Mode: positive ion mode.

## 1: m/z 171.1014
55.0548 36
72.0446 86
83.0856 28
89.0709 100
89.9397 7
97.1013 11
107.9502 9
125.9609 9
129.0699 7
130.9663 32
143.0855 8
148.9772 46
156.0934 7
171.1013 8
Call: The ion is C9H15O3+. Much of the strong signal is not assigned to this ion. RT = 3.3 min

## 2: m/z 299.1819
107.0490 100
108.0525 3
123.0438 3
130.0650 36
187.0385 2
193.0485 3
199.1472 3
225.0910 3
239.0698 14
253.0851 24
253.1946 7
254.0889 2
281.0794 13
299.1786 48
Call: Formula: undetermined. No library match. RT = 3.5 min

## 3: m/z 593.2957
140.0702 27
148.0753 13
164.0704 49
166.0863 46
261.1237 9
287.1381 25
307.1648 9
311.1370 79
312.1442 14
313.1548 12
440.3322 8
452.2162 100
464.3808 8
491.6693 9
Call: Ion C32H41N4O7+, likely [M+H]+ of C32H40N4O7; structure open. Class: Tetrapyrroles and derivatives. RT = 3.2 min.
Peaks: m/z 140.0702 C7H10NO2+ | m/z 148.0753 C9H10NO+ | m/z 164.0704 C9H10NO2+ | m/z 166.0863 C9H12NO2+ | m/z 261.1237 C14H17N2O3+ | m/z 287.1381 C16H19N2O3+ | m/z 307.1648 C16H23N2O4+ | m/z 311.1370 C15H21NO6+• | m/z 312.1442 C15H22NO6+ | m/z 313.1548 C18H21N2O3+ | m/z 452.2162 C25H30N3O5+

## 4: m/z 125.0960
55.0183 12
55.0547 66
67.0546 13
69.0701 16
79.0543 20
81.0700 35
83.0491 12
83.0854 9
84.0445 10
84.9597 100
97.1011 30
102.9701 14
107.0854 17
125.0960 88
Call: Ion C8H13O+, likely [M+H]+ of C8H12O; structure open. RT = 3.3 min.
Peaks: m/z 55.0183 C3H3O+ | m/z 55.0547 C4H7+ | m/z 67.0546 C5H7+ | m/z 69.0701 C5H9+ | m/z 79.0543 C6H7+ | m/z 81.0700 C6H9+ | m/z 83.0491 C5H7O+ | m/z 83.0854 C6H11+ | m/z 97.1011 C7H13+ | m/z 107.0854 C8H11+ | m/z 125.0960 precursor

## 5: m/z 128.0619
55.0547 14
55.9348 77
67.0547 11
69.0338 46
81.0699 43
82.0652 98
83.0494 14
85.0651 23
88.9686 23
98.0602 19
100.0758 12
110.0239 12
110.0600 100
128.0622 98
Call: By mass alone: 67.0547 C5H7+. Formula: undetermined. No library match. RT = 3.4 min

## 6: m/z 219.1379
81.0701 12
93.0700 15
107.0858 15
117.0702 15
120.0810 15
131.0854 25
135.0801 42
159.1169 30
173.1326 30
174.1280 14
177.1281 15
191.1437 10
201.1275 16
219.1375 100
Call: Mass differences fit H2O to 201.1275, C2H2O to 177.1281, CH2O2 to 173.1326, C2H4O2 to 159.1169. Ranked ion formulas (unconfirmed): C14H19O2+, score 0.94. Assuming C14H19O2+: assigned ions: 201.1275 C14H17O+, 191.1437 C13H19O+, 177.1281 C12H17O+, 173.1326 C13H17+, 159.1169 C12H15+, 135.0801 C9H11O+, 131.0854 C10H11+, 117.0702 C9H9+, 107.0858 C8H11+, 93.0700 C7H9+, 81.0701 C6H9+. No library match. RT = 3.3 min

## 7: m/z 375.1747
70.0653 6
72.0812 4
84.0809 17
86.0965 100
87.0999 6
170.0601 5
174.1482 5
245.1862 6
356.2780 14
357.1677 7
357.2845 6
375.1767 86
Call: Ranked ion formulas (unconfirmed): C16H27N2O8+, score 0.65. If right, neutral C16H26N2O8, [M+H]+. Assuming C16H27N2O8+: fragments: 245.1862 C12H25N2O3+, 174.1482 C9H20NO2+, 170.0601 C11H8NO+, 86.0965 C5H12N+, 84.0809 C5H10N+, 70.0653 C4H8N+. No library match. RT = 3.3 min

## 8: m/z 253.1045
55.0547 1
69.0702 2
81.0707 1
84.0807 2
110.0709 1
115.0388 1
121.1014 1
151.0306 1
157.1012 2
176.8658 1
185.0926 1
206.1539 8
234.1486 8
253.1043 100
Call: By mass alone: 121.1014 C9H13+, 115.0388 C5H7O3+, 110.0709 C5H8N3+, 84.0807 C5H10N+, 69.0702 C5H9+, 55.0547 C4H7+. Often a marker: 110.0709 (histidine immonium), 84.0807 (lysine or pipecolate immonium); isomers are possible. Formula: undetermined. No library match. RT = 3.1 min

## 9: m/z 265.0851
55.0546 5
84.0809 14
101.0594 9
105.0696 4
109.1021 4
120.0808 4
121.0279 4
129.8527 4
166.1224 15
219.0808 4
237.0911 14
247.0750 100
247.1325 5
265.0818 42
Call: Mass differences fit H2O to 247.0750, CO to 237.0911. By mass alone: 101.0594 C5H9O2+, 84.0809 C5H10N+. Ranked ion formulas (unconfirmed): C9H17N2O5S+, score 0.18. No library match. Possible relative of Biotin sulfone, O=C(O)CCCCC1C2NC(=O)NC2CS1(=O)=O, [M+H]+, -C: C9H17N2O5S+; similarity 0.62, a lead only. RT = 3.2 min

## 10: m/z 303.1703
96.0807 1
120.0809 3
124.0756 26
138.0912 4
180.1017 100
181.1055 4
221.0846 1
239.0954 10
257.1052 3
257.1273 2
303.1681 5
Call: Best ion formula, uncertain: C17H23N2O3+. RT = 3.1 min.
Peaks: m/z 124.0756 C7H10NO+ | m/z 138.0912 C8H12NO+ | m/z 180.1017 C10H14NO2+ | m/z 303.1681 precursor

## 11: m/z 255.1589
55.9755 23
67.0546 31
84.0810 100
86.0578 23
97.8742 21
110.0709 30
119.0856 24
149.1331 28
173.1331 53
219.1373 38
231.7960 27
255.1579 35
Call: Mass differences fit 2 H2O to 219.1373. By mass alone: 119.0856 C9H11+, 110.0709 C5H8N3+, 84.0810 C5H10N+, 67.0546 C5H7+. Often a marker: 110.0709 (histidine immonium), 84.0810 (lysine or pipecolate immonium); isomers are possible. Formula: undetermined. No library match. RT = 3.2 min

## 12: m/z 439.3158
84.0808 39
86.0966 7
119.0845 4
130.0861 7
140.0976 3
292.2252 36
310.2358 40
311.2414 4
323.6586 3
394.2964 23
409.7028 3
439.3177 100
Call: Best ion formula, uncertain: C24H43N2O5+. This scan alone may not settle the call. RT = 3.4 min.
Peaks: m/z 84.0808 C5H10N+ | m/z 86.0966 C5H12N+ | m/z 119.0845 C9H11+ | m/z 130.0861 C6H12NO2+ | m/z 394.2964 C23H40NO4+ | m/z 439.3177 precursor

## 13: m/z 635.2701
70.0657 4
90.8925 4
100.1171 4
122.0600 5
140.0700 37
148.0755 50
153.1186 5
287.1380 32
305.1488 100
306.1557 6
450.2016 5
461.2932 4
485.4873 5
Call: Best ion formula, uncertain: C31H41N2O12+. What was isolated is the M+2 isotope of that ion. RT = 3.1 min

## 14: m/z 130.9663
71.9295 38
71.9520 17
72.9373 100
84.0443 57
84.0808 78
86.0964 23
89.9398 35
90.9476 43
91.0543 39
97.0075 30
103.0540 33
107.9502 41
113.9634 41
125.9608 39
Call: Likely inorganic or metal-containing ion. RT = 3.2 min

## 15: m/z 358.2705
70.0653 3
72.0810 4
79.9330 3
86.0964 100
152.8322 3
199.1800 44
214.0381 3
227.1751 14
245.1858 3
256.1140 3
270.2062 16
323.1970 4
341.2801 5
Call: Ion C18H36N3O4+, likely [M+H]+ of C18H35N3O4; structure open. RT = 3.1 min.
Candidates for C18H35N3O4 [M+H]+, with the chance of each: Leu-leu-leu, CC(C)CC(N)C(=O)NC(CC(C)C)C(=O)NC(CC(C)C)C(=O)O: 15% | Ile-Ile-Ile, CCC(C)C(N)C(=O)NC(C(=O)NC(C(=O)O)C(C)CC)C(C)CC: 4% | something else: 81%
Peaks: m/z 86.0964 C5H12N+ | m/z 199.1800 C11H23N2O+ | m/z 227.1751 C12H23N2O2+ | m/z 270.2062 C15H28NO3+

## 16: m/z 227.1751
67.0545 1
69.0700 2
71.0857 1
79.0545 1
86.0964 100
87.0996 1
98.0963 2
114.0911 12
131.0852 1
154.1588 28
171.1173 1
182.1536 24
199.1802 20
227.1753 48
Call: [M+H]+ of C12H22N2O2; a weak lead is Cyclo(L-leucyl-leucyl), CC(C)CC1NC(=O)C(CC(C)C)NC1=O or something close to it. Class: Carboxylic acids and derivatives. RT = 3.5 min.
Candidates for C12H22N2O2 [M+H]+, with the chance of each: Cyclo(L-leucyl-leucyl), CC(C)CC1NC(=O)C(CC(C)C)NC1=O: 51% | Cyclo-(Leu-Ile), CCC(C)C1N=C(O)C(CC(C)C)N=C1O: 4% | something else: 45%
Peaks: m/z 86.0964 C5H12N+ | m/z 114.0911 C6H12NO+ | m/z 154.1588 C10H20N+ | m/z 182.1536 C11H20NO+ | m/z 199.1802 C11H23N2O+ | m/z 227.1753 precursor

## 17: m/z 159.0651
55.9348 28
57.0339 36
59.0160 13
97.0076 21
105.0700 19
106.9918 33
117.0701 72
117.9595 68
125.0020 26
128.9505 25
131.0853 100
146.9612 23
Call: Best ion formula, uncertain: C7H11O4+. This scan alone may not settle the call. RT = 3.2 min

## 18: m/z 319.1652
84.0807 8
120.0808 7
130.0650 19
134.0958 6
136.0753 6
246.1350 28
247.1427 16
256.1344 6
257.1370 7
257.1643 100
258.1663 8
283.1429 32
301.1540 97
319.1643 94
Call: Ion C17H23N2O4+, likely [M+H]+ of C17H22N2O4; structure open. RT = 3.1 min.
Peaks: m/z 84.0807 C5H10N+ | m/z 120.0808 C8H10N+ | m/z 130.0650 C9H8N+ | m/z 134.0958 C9H12N+ | m/z 136.0753 C8H10NO+ | m/z 257.1643 C16H21N2O+ | m/z 283.1429 C17H19N2O2+ | m/z 301.1540 C17H21N2O3+ | m/z 319.1643 precursor

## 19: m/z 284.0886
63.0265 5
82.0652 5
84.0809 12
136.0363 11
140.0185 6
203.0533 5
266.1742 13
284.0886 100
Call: The ion is C14H15NNaO4+. This ion alone may not settle the call. RT = 3.5 min

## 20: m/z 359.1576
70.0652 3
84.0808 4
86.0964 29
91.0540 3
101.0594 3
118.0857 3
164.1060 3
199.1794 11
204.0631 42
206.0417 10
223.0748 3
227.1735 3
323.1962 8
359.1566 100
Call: Ion C17H24N2NaO5+, likely [M+Na]+ of C17H24N2O5; structure open. This scan alone may not settle the call. RT = 3.2 min.
Peaks: m/z 70.0652 C4H8N+ | m/z 84.0808 C5H10N+ | m/z 86.0964 C5H12N+ | m/z 91.0540 C7H7+ | m/z 101.0594 C5H9O2+ | m/z 118.0857 C5H12NO2+ | m/z 164.1060 C10H14NO+ | m/z 204.0631 C9H11NNaO3+ | m/z 206.0417 C8H9NNaO4+ | m/z 223.0748 C15H11O2+ | m/z 359.1566 precursor

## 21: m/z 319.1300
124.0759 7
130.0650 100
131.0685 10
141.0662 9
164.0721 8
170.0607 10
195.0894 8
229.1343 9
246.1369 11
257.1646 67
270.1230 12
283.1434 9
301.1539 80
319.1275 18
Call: By mass alone: 141.0662 C6H9N2O2+, 130.0650 C9H8N+, 124.0759 C7H10NO+. Often a marker: 130.0650 (indole methylene); isomers are possible. Formula: undetermined. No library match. RT = 3.1 min

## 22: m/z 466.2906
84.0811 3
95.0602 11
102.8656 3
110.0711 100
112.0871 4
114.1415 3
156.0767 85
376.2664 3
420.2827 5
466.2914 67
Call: Best ion formula, uncertain: C24H40N3O6+. Class: Carboxylic acids and derivatives. RT = 3.5 min.
Peaks: m/z 95.0602 C5H7N2+ | m/z 110.0711 C5H8N3+ | m/z 156.0767 C6H10N3O2+ | m/z 466.2914 precursor

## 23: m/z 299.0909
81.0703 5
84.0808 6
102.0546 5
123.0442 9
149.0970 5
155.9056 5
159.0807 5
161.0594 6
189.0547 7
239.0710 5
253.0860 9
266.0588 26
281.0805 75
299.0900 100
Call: Ion C17H15O5+, likely [M+H]+ of C17H14O5; structure open. RT = 3.2 min.
Peaks: m/z 81.0703 C6H9+ | m/z 123.0442 C7H7O2+ | m/z 159.0807 C11H11O+ | m/z 161.0594 C10H9O2+ | m/z 189.0547 C11H9O3+ | m/z 239.0710 C15H11O3+ | m/z 253.0860 C16H13O3+ | m/z 281.0805 C17H13O4+ | m/z 299.0900 precursor

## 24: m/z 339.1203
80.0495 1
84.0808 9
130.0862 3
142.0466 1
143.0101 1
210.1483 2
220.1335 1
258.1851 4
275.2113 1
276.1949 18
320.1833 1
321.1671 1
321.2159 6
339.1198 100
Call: By mass alone: 130.0862 C6H12NO2+, 84.0808 C5H10N+, 80.0495 C5H6N+. Often a marker: 84.0808 (lysine or pipecolate immonium); isomers are possible. Formula: undetermined. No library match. RT = 3.3 min

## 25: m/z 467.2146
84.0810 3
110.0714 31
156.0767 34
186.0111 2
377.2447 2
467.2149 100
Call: The ion is C24H32N2NaO6+. This ion alone may not settle the call. RT = 3.4 min

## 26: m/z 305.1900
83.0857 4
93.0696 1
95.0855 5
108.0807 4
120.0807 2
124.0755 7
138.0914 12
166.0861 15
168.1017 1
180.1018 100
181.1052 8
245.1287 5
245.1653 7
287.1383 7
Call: By mass alone: 95.0855 C7H11+. Formula: undetermined. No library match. RT = 3.4 min

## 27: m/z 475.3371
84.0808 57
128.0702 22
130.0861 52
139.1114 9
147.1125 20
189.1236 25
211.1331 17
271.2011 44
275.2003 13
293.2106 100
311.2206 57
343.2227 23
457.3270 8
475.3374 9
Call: Best ion formula, uncertain: C24H47N2O7+. RT = 3.4 min.
Peaks: m/z 84.0808 C5H10N+ | m/z 128.0702 C6H10NO2+ | m/z 130.0861 C6H12NO2+ | m/z 139.1114 C9H15O+ | m/z 147.1125 C6H15N2O2+ | m/z 189.1236 C8H17N2O3+ | m/z 211.1331 C12H19O3+ | m/z 271.2011 C14H27N2O3+ | m/z 311.2206 C18H31O4+ | m/z 343.2227 C17H31N2O5+ | m/z 457.3270 C24H45N2O6+ | m/z 475.3374 precursor

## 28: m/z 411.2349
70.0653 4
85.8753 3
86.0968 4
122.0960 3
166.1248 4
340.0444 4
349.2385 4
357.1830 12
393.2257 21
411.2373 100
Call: Mass differences fit H2O to 393.2257. By mass alone: 122.0960 C8H12N+, 86.0968 C5H12N+, 70.0653 C4H8N+. Often a marker: 86.0968 (leucine or isoleucine immonium), 70.0653 (proline immonium); isomers are possible. Formula: undetermined. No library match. RT = 3.3 min

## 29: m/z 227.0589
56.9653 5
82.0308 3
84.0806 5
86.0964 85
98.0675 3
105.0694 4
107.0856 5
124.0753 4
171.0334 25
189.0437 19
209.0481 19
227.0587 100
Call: Likely metal adduct ion. This scan alone may not settle the call. RT = 3.3 min

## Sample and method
Source: Mus musculus
Instrument: Q Exactive
Sample: extract: methanol-water (1:1); treatment: BBS (control); sleep: sleep deprivation; time: post stress; material: stool; latitude and longitude as deposited: 42.06 N, 87.67 W; strain: C57BL/6N; method: C18 reverse phase, positive mode, Q Exactive
Data set: ONR Primary - Stool
Keywords: sleep, GNPS, ONR, Stool, Metabolomics
Accession: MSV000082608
